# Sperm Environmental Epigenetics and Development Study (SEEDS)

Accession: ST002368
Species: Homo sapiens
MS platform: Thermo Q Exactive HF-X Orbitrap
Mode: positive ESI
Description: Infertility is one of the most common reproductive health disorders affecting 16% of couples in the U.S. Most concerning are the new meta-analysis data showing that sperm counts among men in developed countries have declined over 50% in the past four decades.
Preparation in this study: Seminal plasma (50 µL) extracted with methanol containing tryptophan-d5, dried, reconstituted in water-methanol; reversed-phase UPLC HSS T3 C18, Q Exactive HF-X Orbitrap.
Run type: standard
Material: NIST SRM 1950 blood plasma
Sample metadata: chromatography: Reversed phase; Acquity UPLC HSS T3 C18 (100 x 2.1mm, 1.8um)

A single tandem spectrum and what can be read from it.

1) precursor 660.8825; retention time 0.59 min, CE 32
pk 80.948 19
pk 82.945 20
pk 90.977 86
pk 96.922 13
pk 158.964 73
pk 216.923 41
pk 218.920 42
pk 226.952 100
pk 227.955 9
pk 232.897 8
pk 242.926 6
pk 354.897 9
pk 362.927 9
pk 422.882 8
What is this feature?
Likely inorganic or metal-containing ion.
